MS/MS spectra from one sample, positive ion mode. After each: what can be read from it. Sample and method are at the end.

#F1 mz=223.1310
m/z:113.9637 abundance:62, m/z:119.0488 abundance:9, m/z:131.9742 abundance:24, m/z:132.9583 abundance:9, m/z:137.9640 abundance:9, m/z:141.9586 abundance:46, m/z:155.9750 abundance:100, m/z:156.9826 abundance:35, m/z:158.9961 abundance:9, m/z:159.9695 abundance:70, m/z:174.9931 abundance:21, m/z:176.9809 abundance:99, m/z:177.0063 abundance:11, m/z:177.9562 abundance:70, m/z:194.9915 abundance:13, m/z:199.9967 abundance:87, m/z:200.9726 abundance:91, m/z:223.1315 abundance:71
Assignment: Likely inorganic or metal-containing ion. It comes off at 3.0 min.

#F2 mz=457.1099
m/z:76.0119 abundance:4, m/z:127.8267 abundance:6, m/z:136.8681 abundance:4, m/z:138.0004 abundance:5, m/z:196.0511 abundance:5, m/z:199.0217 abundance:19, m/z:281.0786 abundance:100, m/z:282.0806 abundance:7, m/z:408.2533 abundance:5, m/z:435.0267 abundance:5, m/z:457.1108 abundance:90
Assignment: Mass differences fit C6H8O6 to 281.0786. Fragments: 281.0786 C15H14NaO4+, 199.0217 C6H8NaO6+. Ion formula probably C21H22NaO10+. It comes off at 3.7 min.
Candidates for C21H22O10 [M+Na]+, with the chance of each: Genoketide A2, CC(=O)Cc1cc2cccc(OC3OC(C(=O)O)C(O)C(O)C3O)c2c(O)c1C(C)=O: 14% | other: 86%

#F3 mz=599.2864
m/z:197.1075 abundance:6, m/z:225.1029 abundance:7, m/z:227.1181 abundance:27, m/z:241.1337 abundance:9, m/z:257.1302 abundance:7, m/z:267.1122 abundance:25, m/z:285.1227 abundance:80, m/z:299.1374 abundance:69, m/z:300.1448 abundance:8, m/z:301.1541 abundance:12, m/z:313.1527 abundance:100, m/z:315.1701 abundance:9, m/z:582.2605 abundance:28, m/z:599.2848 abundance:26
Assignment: Mass differences fit NH3 to 582.2605. Fragments: 582.2605 C34H36N3O6+, 285.1227 C16H17N2O3+, 267.1122 C16H15N2O2+, 227.1181 C14H15N2O+. Tentatively C=CC1=C(C)C(=Cc2[nH]c(Cc3[nH]c(C=C4NC(=O)C(C)=C4C=C)c(C)c3CCC(=O)O)c(CCC(=O)OC)c2C)NC1=O or a related isomer (C34H38N4O6, [M+H]+). It comes off at 4.0 min.
Candidates for C34H38N4O6 [M+H]+, with the chance of each: C=CC1=C(C)C(=Cc2[nH]c(Cc3[nH]c(C=C4NC(=O)C(C)=C4C=C)c(C)c3CCC(=O)O)c(CCC(=O)OC)c2C)NC1=O: 6% | C=CC1=C(C)C(=O)NC1=Cc1[nH]c(Cc2[nH]c(C=C3NC(=O)C(C)=C3C=C)c(C)c2CCC(=O)OC)c(CCC(=O)O)c1C: 4% | other: 90%

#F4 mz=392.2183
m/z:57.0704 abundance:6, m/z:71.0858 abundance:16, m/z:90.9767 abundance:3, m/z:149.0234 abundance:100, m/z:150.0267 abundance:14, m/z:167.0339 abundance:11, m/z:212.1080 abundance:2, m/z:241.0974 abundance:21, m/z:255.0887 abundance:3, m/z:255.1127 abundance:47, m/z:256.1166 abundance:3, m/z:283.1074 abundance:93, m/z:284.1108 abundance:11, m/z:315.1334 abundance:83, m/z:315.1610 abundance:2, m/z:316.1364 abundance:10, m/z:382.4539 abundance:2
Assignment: By mass alone: 71.0858 C5H11+, 57.0704 C4H9+. No formula scored well. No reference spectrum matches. It comes off at 4.2 min.

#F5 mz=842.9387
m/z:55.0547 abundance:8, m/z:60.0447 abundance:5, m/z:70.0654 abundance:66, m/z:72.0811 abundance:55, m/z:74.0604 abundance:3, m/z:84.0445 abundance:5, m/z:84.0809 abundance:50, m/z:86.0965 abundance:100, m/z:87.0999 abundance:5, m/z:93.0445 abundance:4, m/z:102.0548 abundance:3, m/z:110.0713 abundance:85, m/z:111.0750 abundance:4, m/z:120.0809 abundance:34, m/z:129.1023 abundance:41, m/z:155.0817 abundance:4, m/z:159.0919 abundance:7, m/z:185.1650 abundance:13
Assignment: By mass alone: 129.1023 C6H13N2O+, 120.0809 C8H10N+, 110.0713 C5H8N3+, 86.0965 C5H12N+, 84.0809 C5H10N+, 72.0811 C4H10N+, 70.0654 C4H8N+, 55.0547 C4H7+. Often a marker: 120.0809 (phenylalanine immonium), 110.0713 (histidine immonium), 86.0965 (leucine or isoleucine immonium); isomers are possible. No formula scored well. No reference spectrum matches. It comes off at 4.4 min.

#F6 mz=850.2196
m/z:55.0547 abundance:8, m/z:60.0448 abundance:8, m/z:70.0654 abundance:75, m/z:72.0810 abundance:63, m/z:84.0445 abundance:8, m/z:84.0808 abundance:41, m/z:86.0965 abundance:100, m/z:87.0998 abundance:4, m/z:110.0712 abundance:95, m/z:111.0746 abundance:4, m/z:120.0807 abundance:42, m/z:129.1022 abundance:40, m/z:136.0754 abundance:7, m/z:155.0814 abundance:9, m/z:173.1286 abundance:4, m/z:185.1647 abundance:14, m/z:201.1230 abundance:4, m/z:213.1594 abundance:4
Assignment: By mass alone: 155.0814 C7H11N2O2+, 129.1022 C6H13N2O+, 120.0807 C8H10N+, 110.0712 C5H8N3+, 86.0965 C5H12N+, 84.0808 C5H10N+, 72.0810 C4H10N+, 70.0654 C4H8N+. Often a marker: 120.0807 (phenylalanine immonium), 110.0712 (histidine immonium), 86.0965 (leucine or isoleucine immonium); isomers are possible. No formula scored well. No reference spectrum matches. It comes off at 4.4 min.

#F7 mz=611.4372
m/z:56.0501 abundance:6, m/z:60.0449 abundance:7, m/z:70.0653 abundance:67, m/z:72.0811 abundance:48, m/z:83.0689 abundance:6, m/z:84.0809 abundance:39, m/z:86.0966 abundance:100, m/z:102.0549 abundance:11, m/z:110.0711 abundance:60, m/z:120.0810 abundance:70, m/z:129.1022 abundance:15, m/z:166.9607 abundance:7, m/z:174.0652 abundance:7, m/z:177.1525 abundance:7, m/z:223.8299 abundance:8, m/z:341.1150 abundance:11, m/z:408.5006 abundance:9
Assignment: By mass alone: 129.1022 C6H13N2O+, 120.0810 C8H10N+, 110.0711 C5H8N3+, 102.0549 C4H8NO2+, 86.0966 C5H12N+, 84.0809 C5H10N+, 72.0811 C4H10N+, 70.0653 C4H8N+. Often a marker: 120.0810 (phenylalanine immonium), 110.0711 (histidine immonium), 86.0966 (leucine or isoleucine immonium); isomers are possible. Formula candidates: C32H59N4O7+, score 0.32. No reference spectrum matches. It comes off at 4.5 min.

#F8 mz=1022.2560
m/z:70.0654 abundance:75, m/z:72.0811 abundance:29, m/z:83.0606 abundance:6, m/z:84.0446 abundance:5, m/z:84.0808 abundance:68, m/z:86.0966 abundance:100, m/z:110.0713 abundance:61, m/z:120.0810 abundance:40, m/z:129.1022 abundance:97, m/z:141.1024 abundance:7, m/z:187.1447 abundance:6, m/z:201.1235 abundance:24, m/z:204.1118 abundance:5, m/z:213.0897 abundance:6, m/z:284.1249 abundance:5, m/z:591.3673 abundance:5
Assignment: By mass alone: 141.1024 C7H13N2O+, 129.1022 C6H13N2O+, 120.0810 C8H10N+, 110.0713 C5H8N3+, 86.0966 C5H12N+, 84.0808 C5H10N+, 72.0811 C4H10N+, 70.0654 C4H8N+. Often a marker: 120.0810 (phenylalanine immonium), 110.0713 (histidine immonium), 86.0966 (leucine or isoleucine immonium); isomers are possible. No formula scored well. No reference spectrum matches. It comes off at 4.5 min.
